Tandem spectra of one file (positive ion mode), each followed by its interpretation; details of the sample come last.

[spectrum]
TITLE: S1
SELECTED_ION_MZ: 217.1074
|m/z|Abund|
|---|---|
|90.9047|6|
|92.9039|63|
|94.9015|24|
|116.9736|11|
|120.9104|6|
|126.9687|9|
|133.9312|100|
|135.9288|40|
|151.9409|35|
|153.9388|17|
Reads as inorganic or metal-containing ion. Retention 793 s.

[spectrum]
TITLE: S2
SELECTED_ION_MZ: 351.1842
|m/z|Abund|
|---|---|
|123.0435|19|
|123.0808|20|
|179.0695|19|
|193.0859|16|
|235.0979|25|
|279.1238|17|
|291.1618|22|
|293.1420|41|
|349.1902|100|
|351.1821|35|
Likely calcium adduct ion: CaC18H31O4+. Retention 716 s.

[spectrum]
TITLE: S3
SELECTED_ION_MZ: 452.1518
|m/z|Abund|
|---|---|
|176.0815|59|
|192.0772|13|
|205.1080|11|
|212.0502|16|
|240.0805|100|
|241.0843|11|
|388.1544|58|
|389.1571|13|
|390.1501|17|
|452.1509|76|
Tentative formulas, best first: C16H26N3O12+ (97% of fragment height). Retention 218 s.

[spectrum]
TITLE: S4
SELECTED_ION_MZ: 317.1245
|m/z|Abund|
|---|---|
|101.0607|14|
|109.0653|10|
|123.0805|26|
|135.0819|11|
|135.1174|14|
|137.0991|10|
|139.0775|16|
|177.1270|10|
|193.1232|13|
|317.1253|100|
Low-mass fragments fit 135.1174 C10H15+. Retention 689 s.

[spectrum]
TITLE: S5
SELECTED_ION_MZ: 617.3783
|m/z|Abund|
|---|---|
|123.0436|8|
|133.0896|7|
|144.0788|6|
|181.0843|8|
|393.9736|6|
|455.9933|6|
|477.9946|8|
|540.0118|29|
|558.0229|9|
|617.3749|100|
Unknown. Retention 446 s.

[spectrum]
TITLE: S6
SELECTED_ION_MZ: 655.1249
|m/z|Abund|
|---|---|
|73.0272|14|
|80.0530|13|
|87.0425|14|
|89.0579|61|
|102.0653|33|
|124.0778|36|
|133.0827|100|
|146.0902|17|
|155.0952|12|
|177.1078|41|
Low-mass fragments fit 87.0425 C4H7O2+, 73.0272 C3H5O2+. Retention 315 s.

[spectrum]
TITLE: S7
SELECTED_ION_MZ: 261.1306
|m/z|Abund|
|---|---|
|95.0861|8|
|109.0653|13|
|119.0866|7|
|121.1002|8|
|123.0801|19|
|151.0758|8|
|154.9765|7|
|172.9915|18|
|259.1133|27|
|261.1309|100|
Low-mass fragments fit 95.0861 C7H11+. Retention 833 s.

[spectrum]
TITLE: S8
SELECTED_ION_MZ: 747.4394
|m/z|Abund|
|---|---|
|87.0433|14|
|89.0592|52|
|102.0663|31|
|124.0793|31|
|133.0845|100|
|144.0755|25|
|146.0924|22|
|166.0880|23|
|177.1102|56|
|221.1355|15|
Low-mass fragments fit 144.0755 C5H10N3O2+, 89.0592 C4H9O2+, 87.0433 C4H7O2+. Often a marker: 89.0592 (polyethylene glycol unit); isomers are possible. Retention 341 s.

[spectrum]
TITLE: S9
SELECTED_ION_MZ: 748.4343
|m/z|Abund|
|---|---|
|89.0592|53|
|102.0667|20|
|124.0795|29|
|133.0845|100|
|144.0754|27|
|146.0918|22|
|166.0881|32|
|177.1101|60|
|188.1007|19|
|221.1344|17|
Tentative composition C32H66N3O16+. Retention 341 s.
Possible structures for C32H65N3O16 [M+H]+ (probability): [N-]=[N+]=NCCOCCOCCOCCOCCOCCOCCOCCOCCOCCOCCOCCOCCOCCOCCOCCO (46%); other (54%)
Peaks: 89.0592 = C4H9O2+; 102.0667 = C3H8N3O+; 144.0754 = C5H10N3O2+; 146.0918 = C5H12N3O2+; 166.0881 = C9H12NO2+; 221.1344 = C17H17+

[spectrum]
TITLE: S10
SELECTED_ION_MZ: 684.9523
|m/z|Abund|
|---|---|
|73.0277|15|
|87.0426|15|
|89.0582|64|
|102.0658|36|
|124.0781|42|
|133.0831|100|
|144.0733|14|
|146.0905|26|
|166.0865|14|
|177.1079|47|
Low-mass fragments fit 89.0582 C4H9O2+, 87.0426 C4H7O2+, 73.0277 C3H5O2+. Often a marker: 89.0582 (polyethylene glycol unit); isomers are possible. Retention 347 s.

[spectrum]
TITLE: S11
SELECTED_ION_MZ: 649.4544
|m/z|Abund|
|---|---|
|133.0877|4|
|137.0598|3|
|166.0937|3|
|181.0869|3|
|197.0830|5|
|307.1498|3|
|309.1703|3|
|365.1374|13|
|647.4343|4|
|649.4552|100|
No annotation. Retention 439 s.

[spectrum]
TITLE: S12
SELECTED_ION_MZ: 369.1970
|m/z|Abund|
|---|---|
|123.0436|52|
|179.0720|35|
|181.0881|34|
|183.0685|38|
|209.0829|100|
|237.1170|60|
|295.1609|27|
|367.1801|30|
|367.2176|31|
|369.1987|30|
Tentative formulas, best first: C16H33O7S+ (95% of fragment height). Retention 743 s.

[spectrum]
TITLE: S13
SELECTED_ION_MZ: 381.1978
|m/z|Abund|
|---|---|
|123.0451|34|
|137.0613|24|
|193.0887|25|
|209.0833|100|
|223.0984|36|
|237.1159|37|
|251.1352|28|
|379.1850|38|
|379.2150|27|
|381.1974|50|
Tentative formulas, best first: C23H26FN2O2+ (90% of fragment height). Retention 757 s.

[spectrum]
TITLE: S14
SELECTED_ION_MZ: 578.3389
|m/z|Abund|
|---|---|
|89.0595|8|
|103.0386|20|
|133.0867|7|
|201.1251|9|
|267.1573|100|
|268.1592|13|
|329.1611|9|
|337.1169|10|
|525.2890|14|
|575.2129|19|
Low-mass fragments fit 103.0386 C4H7O3+, 89.0595 C4H9O2+. Retention 231 s.

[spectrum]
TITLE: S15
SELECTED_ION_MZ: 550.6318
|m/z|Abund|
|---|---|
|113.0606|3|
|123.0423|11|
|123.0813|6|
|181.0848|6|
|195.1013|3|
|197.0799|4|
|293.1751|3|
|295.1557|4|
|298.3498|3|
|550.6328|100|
Unassigned. Retention 629 s.

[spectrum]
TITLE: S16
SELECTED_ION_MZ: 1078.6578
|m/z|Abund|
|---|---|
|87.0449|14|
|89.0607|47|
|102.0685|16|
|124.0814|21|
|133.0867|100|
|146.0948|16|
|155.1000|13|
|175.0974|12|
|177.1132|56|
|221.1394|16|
Low-mass fragments fit 89.0607 C4H9O2+, 87.0449 C4H7O2+. Often a marker: 89.0607 (polyethylene glycol unit); isomers are possible. Retention 325 s.

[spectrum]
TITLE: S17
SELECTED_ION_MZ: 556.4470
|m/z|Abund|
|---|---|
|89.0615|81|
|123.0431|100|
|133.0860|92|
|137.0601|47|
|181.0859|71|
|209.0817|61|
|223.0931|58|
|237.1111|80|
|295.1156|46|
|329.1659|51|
Low-mass fragments fit 89.0615 C4H9O2+. Often a marker: 89.0615 (polyethylene glycol unit); isomers are possible. Retention 451 s.

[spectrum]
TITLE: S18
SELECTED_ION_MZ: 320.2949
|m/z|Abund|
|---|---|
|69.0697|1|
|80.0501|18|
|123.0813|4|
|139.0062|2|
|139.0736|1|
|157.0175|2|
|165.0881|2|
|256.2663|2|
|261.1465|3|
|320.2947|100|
Tentative composition C21H38NO+. Retention 350 s.
Peaks: 69.0697 = C5H9+; 80.0501 = C5H6N+; 123.0813 = C8H11O+; 256.2663 = C16H34NO+ loss of C5H4; 320.2947 = precursor

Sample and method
Sample origin: Homo sapiens
Acquired on: maXis
Material: feces (swab extract)
Extract: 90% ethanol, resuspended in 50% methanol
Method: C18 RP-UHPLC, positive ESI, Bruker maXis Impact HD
Study: feeding study
